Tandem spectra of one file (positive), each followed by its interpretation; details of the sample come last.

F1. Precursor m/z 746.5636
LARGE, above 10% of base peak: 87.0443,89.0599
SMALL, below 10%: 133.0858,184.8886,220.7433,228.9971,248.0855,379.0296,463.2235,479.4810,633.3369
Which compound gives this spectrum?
Likely formula C37H76O13 ([M+NH4]+, ion C37H80NO13+). Class: Organooxygen compounds. Confidence 0.85. Collision energy 60.
Peak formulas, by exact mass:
  133.0858: C6H13O3+
  89.0599: C4H9O2+
  87.0443: C4H7O2+
Possible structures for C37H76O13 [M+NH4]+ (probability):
  CCCCCCCCCCCCCOCCOCCOCCOCCOCCOCCOCCOCCOCCOCCOCCOCCO 0.49
  CC(C)CCCCCCCCCCOCCOCCOCCOCCOCCOCCOCCOCCOCCOCCOCCOCCO 0.04
  something else 0.47

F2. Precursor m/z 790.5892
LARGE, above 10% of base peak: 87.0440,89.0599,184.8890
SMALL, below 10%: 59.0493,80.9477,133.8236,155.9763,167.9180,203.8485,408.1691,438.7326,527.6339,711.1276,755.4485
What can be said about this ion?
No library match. No confident formula. Fragments with one fitting formula: 89.0599 C4H9O2+, 87.0440 C4H7O2+, 59.0493 C3H7O+. Often a marker: 89.0599 (polyethylene glycol unit); isomers are possible. Collision energy 60.

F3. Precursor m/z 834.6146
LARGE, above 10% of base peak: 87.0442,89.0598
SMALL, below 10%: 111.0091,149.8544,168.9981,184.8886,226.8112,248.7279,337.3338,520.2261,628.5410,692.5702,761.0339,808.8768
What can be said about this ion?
Tentatively CCCCCCCCCCCCCOCCOCCOCCOCCOCCOCCOCCOCCOCCOCCOCCOCCOCCOCCO or a related isomer (C41H84O15, [M+NH4]+). This scan alone may not settle the call. Confidence 0.62. Collision energy 60.
Peak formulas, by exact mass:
  692.5702: C38H78NO9+
  168.9981: C3H5O8+
  89.0598: C4H9O2+
  87.0442: C4H7O2+
Possible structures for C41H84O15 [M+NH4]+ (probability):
  CCCCCCCCCCCCCOCCOCCOCCOCCOCCOCCOCCOCCOCCOCCOCCOCCOCCOCCO 0.62
  something else 0.38

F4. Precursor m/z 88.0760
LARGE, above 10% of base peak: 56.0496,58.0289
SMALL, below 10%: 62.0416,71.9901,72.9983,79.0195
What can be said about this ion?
Likely formula C4H9NO ([M+H]+, ion C4H10NO+). Confidence 0.85. Collision energy 80.
Peak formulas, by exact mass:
  58.0289: C2H4NO+ (loss of C2H6)
  56.0496: C3H6N+ (loss of CH4O)
Possible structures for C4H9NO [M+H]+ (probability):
  Dimethylacetamide, CC(=O)N(C)C 0.44
  N-methylpropanamide, CCC(=O)NC 0.04
  something else 0.52

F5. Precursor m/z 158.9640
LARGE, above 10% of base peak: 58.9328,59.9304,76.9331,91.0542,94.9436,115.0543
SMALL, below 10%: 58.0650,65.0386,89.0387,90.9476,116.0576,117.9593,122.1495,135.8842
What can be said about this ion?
Reads as inorganic or metal-containing ion. Confidence 0.80. Collision energy 80.

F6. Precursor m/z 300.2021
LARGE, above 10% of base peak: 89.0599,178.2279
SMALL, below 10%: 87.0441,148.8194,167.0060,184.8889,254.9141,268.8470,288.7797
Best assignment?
Likely Hexaethylene glycol, OCCOCCOCCOCCOCCOCCO or a close isomer (C12H26O7, [M+NH4]+). Class: Organooxygen compounds. This scan alone may not settle the call. Confidence 0.82. Collision energy 50.
Peak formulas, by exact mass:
  89.0599: C4H9O2+
Possible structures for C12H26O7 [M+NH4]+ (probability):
  Hexaethylene glycol, OCCOCCOCCOCCOCCOCCO 0.36
  something else 0.64

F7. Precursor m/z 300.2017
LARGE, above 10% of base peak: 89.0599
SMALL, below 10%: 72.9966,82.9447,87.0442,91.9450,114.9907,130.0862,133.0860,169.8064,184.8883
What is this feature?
[M+NH4]+ of C12H26O7, probably Hexaethylene glycol, OCCOCCOCCOCCOCCOCCO. Class: Organooxygen compounds. Confidence 0.87. Collision energy 50.
Peak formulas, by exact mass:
  133.0860: C6H13O3+
  89.0599: C4H9O2+
  87.0442: C4H7O2+
Possible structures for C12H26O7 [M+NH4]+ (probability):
  Hexaethylene glycol, OCCOCCOCCOCCOCCOCCO 0.87
  something else 0.13

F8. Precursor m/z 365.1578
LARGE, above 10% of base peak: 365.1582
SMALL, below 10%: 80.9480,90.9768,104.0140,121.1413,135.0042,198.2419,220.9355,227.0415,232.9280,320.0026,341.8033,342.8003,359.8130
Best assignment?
Ion formula C14H30KO8+; adduct and structure open. Another ion of the same compound would help confirm this. Collision energy 20.

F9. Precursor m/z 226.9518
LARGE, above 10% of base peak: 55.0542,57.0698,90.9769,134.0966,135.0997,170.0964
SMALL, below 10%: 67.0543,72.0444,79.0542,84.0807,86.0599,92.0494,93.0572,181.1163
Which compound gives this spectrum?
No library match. No confident formula. Collision energy 50.

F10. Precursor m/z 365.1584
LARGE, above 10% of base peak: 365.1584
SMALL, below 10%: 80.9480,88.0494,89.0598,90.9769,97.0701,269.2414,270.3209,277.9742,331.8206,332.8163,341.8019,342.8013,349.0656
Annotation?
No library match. No confident formula. Fragments with one fitting formula: 89.0598 C4H9O2+. Often a marker: 89.0598 (polyethylene glycol unit); isomers are possible. Collision energy 25.

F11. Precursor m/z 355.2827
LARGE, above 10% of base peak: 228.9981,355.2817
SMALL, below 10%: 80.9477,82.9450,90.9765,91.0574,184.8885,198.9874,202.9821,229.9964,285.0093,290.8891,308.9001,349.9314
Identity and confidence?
Reads as siloxane background ion. This scan alone may not settle the call. Confidence 0.93. Collision energy 40.

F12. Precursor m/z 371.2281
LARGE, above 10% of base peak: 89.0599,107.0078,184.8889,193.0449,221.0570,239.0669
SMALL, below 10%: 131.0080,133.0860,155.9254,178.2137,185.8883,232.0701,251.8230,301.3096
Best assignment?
[M+H]+ of C16H34O9; best candidate, uncertain: Octaethylene glycol, OCCOCCOCCOCCOCCOCCOCCOCCO. Some main peaks are unassigned, so the spectrum may be mixed. Collision energy 50.

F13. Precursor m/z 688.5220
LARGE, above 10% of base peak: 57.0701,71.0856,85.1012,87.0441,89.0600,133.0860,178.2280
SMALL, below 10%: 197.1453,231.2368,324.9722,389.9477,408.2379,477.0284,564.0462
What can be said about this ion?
Tentatively CCCCCCCCCCCCOCCOCCOCCOCCOCCOCCOCCOCCOCCOCCOCCO or a related isomer (C34H70O12, [M+NH4]+). Class: Organooxygen compounds. Confidence 0.54. Collision energy 40.
Peak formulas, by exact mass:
  133.0860: C6H13O3+
  89.0600: C4H9O2+
  87.0441: C4H7O2+
  85.1012: C6H13+
  71.0856: C5H11+
  57.0701: C4H9+
Possible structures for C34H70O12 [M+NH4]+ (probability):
  CCCCCCCCCCCCOCCOCCOCCOCCOCCOCCOCCOCCOCCOCCOCCO 0.54
  something else 0.46

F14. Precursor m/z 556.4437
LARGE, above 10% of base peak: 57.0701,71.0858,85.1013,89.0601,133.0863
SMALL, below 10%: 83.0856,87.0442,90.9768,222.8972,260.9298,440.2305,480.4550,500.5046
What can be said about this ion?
Likely Octaethylene glycol monododecyl ether, CCCCCCCCCCCCOCCOCCOCCOCCOCCOCCOCCOCCO or a close isomer (C28H58O9, [M+NH4]+). Class: Organooxygen compounds. Confidence 0.73. Collision energy 40.
Peak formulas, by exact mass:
  133.0863: C6H13O3+
  89.0601: C4H9O2+
  87.0442: C4H7O2+
  85.1013: C6H13+
  83.0856: C6H11+
  71.0858: C5H11+
  57.0701: C4H9+
Possible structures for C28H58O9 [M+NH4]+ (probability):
  Octaethylene glycol monododecyl ether, CCCCCCCCCCCCOCCOCCOCCOCCOCCOCCOCCOCCO 0.73
  something else 0.27

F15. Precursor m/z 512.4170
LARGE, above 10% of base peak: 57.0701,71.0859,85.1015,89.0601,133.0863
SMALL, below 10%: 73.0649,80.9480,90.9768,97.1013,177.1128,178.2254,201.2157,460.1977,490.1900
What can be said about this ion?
Likely Dodecylheptaglycol, CCCCCCCCCCCCOCCOCCOCCOCCOCCOCCOCCO or a close isomer (C26H54O8, [M+NH4]+). Class: Organooxygen compounds. Confidence 0.70. Collision energy 40.
Peak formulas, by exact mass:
  177.1128: C8H17O4+
  133.0863: C6H13O3+
  97.1013: C7H13+
  89.0601: C4H9O2+
  85.1015: C6H13+
  73.0649: C4H9O+
  71.0859: C5H11+
  57.0701: C4H9+
Possible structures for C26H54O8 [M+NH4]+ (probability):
  Dodecylheptaglycol, CCCCCCCCCCCCOCCOCCOCCOCCOCCOCCOCCO 0.70
  something else 0.30

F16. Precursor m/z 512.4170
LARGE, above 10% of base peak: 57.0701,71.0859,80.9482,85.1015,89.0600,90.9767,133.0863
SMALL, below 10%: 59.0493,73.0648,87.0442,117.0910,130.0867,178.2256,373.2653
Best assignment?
Tentatively Dodecylheptaglycol, CCCCCCCCCCCCOCCOCCOCCOCCOCCOCCOCCO or a related isomer (C26H54O8, [M+NH4]+). Class: Organooxygen compounds. Confidence 0.50. Collision energy 40.
Peak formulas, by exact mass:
  133.0863: C6H13O3+
  89.0600: C4H9O2+
  87.0442: C4H7O2+
  85.1015: C6H13+
  73.0648: C4H9O+
  71.0859: C5H11+
  57.0701: C4H9+
Possible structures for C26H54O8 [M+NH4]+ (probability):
  Dodecylheptaglycol, CCCCCCCCCCCCOCCOCCOCCOCCOCCOCCOCCO 0.50
  something else 0.50

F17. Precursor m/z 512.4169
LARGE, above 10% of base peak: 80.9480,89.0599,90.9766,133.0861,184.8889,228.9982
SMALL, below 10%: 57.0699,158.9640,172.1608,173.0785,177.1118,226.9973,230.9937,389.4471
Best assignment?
Likely formula C26H54O8 ([M+NH4]+, ion C26H58NO8+). Class: Organooxygen compounds. This scan alone may not settle the call. Confidence 0.92. Collision energy 40.
Peak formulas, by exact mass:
  177.1118: C8H17O4+
  133.0861: C6H13O3+
  89.0599: C4H9O2+
  57.0699: C4H9+
Possible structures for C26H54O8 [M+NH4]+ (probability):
  Dodecylheptaglycol, CCCCCCCCCCCCOCCOCCOCCOCCOCCOCCOCCO 0.48
  something else 0.52

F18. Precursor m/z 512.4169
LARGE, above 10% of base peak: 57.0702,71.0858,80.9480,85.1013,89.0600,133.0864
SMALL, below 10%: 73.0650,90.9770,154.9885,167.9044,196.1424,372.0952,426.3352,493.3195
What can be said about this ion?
Tentatively Dodecylheptaglycol, CCCCCCCCCCCCOCCOCCOCCOCCOCCOCCOCCO or a related isomer (C26H54O8, [M+NH4]+). Class: Organooxygen compounds. Confidence 0.50. Collision energy 40.
Peak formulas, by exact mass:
  133.0864: C6H13O3+
  89.0600: C4H9O2+
  85.1013: C6H13+
  73.0650: C4H9O+
  71.0858: C5H11+
  57.0702: C4H9+
Possible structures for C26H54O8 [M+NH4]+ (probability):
  Dodecylheptaglycol, CCCCCCCCCCCCOCCOCCOCCOCCOCCOCCOCCO 0.50
  something else 0.50

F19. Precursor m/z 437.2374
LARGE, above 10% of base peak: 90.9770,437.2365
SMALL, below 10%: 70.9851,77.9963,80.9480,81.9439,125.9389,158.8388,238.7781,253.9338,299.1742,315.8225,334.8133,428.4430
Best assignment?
Ion formula C18H38NaO10+; adduct and structure open. Another ion of the same compound would help confirm this. Collision energy 40.

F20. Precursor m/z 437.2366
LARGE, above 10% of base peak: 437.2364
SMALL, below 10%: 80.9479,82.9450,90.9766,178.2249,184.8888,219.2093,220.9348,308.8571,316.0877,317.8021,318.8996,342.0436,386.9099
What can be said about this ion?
Ion formula C18H38NaO10+; adduct and structure open. Another ion of the same compound would help confirm this. Collision energy 40.

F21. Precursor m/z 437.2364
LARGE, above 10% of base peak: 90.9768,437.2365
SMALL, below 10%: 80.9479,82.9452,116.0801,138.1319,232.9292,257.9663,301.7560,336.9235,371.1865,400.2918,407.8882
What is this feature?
Ion formula C18H38NaO10+; adduct and structure open. Another ion of the same compound would help confirm this. Collision energy 40.

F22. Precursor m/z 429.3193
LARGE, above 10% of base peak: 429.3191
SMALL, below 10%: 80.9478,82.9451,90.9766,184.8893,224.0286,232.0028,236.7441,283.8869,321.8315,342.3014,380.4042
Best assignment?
Ion formula probably C22H46NaO6+. Another ion of the same compound would help confirm this. Collision energy 40.

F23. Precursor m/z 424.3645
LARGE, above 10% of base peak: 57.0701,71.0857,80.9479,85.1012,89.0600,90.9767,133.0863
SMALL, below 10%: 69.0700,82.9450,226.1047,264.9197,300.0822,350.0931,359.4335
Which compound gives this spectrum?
Tentatively Laureth-5, CCCCCCCCCCCCOCCOCCOCCOCCOCCO or a related isomer (C22H46O6, [M+NH4]+). Class: Organooxygen compounds. Confidence 0.64. Collision energy 40.
Peak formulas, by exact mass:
  85.1012: C6H13+
  71.0857: C5H11+
  69.0700: C5H9+
  57.0701: C4H9+
Possible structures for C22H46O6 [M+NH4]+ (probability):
  Laureth-5, CCCCCCCCCCCCOCCOCCOCCOCCOCCO 0.64
  CCCCCC(C)CCCCCOCCOCCOCCOCCOCCO 0.07
  CCCCCCCCC(C)CCOCCOCCOCCOCCOCCO 0.06
  CCCCCCC(C)CCCCOCCOCCOCCOCCOCCO 0.03
  something else 0.20

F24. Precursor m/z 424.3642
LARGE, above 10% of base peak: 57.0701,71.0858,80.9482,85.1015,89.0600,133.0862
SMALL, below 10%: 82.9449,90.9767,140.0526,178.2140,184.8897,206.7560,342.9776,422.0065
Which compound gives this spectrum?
Tentatively Laureth-5, CCCCCCCCCCCCOCCOCCOCCOCCOCCO or a related isomer (C22H46O6, [M+NH4]+). Class: Organooxygen compounds. Confidence 0.65. Collision energy 40.
Peak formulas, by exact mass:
  85.1015: C6H13+
  71.0858: C5H11+
  57.0701: C4H9+
Possible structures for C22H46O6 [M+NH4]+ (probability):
  Laureth-5, CCCCCCCCCCCCOCCOCCOCCOCCOCCO 0.65
  CCCCCC(C)CCCCCOCCOCCOCCOCCOCCO 0.07
  CCCCCCCCC(C)CCOCCOCCOCCOCCOCCO 0.06
  CCCCCCC(C)CCCCOCCOCCOCCOCCOCCO 0.03
  something else 0.19

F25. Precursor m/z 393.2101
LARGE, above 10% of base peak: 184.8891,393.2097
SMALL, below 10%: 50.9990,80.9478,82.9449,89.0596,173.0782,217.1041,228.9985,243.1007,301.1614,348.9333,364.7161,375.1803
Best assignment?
Likely formula C16H34O9 ([M+Na]+, ion C16H34NaO9+). Collision energy 40.

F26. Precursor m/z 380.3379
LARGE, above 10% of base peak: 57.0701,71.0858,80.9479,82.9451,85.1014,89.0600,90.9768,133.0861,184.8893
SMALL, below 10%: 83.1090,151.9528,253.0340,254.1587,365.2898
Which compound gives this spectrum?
Tentatively 3,6,9,12-Tetraoxatetracosan-1-ol, CCCCCCCCCCCCOCCOCCOCCOCCO or a related isomer (C20H42O5, [M+NH4]+). Class: Organooxygen compounds. Confidence 0.62. Collision energy 40.
Peak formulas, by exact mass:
  85.1014: C6H13+
  71.0858: C5H11+
  57.0701: C4H9+
Possible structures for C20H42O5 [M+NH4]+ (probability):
  3,6,9,12-Tetraoxatetracosan-1-ol, CCCCCCCCCCCCOCCOCCOCCOCCO 0.62
  2-[2-[2-[2-(10-methylundecoxy)ethoxy]ethoxy]ethoxy]ethanol, CC(C)CCCCCCCCCOCCOCCOCCOCCO 0.03
  something else 0.35

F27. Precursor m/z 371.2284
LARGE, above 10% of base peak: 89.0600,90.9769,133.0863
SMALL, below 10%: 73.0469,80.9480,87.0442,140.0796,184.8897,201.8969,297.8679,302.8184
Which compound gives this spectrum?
[M+H]+ of C16H34O9; best candidate, uncertain: Octaethylene glycol, OCCOCCOCCOCCOCCOCCOCCOCCO. This scan alone may not settle the call. Confidence 0.64. Collision energy 40.
Peak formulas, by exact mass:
  133.0863: C6H13O3+
  89.0600: C4H9O2+
  87.0442: C4H7O2+
Possible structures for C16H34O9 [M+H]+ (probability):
  Octaethylene glycol, OCCOCCOCCOCCOCCOCCOCCOCCO 0.64
  something else 0.36

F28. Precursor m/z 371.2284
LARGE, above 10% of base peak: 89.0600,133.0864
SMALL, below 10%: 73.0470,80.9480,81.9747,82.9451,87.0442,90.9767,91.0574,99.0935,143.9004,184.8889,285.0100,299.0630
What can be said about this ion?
[M+H]+ of C16H34O9; best candidate, uncertain: Octaethylene glycol, OCCOCCOCCOCCOCCOCCOCCOCCO. This scan alone may not settle the call. Confidence 0.64. Collision energy 40.
Peak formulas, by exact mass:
  133.0864: C6H13O3+
  89.0600: C4H9O2+
  87.0442: C4H7O2+
Possible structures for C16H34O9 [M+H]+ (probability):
  Octaethylene glycol, OCCOCCOCCOCCOCCOCCOCCOCCO 0.64
  something else 0.36

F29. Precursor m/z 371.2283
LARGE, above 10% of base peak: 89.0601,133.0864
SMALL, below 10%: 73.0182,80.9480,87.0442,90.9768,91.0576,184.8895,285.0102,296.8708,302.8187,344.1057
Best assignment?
[M+H]+ of C16H34O9; best candidate, uncertain: Octaethylene glycol, OCCOCCOCCOCCOCCOCCOCCOCCO. This scan alone may not settle the call. Confidence 0.64. Collision energy 40.
Peak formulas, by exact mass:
  133.0864: C6H13O3+
  89.0601: C4H9O2+
  87.0442: C4H7O2+
Possible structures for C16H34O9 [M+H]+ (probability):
  Octaethylene glycol, OCCOCCOCCOCCOCCOCCOCCOCCO 0.64
  something else 0.36

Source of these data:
Source given for the study: Homo sapiens
Dataset: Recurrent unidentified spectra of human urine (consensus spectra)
